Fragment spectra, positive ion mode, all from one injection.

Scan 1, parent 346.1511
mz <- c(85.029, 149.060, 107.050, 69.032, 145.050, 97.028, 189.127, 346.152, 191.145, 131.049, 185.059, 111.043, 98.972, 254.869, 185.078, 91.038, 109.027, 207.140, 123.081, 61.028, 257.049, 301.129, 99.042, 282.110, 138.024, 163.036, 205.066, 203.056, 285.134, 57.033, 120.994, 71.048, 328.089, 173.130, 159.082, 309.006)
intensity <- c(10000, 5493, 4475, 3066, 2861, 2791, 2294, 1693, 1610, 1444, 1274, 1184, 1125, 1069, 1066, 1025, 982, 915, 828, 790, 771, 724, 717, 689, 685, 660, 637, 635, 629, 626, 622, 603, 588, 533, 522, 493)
label <- c("C4H5O2+", "C9H9O2+", "C7H7O+", NA, "C6H9O4+", "C5H5O2+", "C13H17O+", "C15H24NO8+ precursor", NA, "C9H7O+", "C12H9O2+", NA, NA, NA, NA, "C3H7O3+", NA, NA, "C8H11O+", "C2H5O2+", NA, "C14H21O7+ loss of CH3NO", NA, NA, NA, NA, NA, "C8H11O6+", "C14H21O6+ loss of CH3NO2", "C3H5O+", NA, NA, NA, NA, NA, NA)
Annotation: Likely formula C15H20O8 ([M+NH4]+, ion C15H24NO8+). Retention time: 165 s.
Candidates for C15H20O8 [M+NH4]+, with the chance of each: COC(=O)Cc1ccc(OC2OC(CO)C(O)C(O)C2O)cc1, p=0.22; O=C(O)CCc1ccc(OC2OC(CO)C(O)C(O)C2O)cc1, p=0.07; COC(=O)c1ccc(OC2OC(CO)C(O)C(O)C2O)c(C)c1, p=0.05; OCC1OC(Oc2ccc(OCC3CO3)cc2)C(O)C(O)C1O, p=0.04; not listed, p=0.62

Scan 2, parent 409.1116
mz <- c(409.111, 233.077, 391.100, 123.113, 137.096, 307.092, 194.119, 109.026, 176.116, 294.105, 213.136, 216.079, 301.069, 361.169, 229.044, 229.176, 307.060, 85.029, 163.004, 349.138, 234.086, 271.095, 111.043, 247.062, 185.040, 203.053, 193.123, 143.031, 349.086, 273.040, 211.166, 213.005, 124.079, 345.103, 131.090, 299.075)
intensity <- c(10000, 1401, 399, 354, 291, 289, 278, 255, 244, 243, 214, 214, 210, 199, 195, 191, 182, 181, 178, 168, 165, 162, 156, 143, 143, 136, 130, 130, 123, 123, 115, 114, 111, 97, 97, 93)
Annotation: Precursor loses H2O to 391.100, C6H8O6 to 233.077. By mass alone: 85.029 C4H5O2+. No confident formula. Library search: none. Retention time: 217 s.

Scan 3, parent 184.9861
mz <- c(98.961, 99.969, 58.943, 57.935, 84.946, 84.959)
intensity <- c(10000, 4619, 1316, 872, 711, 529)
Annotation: Reads as inorganic or metal-containing ion. Retention time: 574 s.

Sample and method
Method: positive ESI, C18, iterative data-dependent MS/MS, collision energy 20 eV
Run type: pooled QC
Title: Apple Fruit Methanolic Extraction of Metabolites - Data Dependent LC-MSMS
Tags: apple, methanol, fruit, food, metabolomics
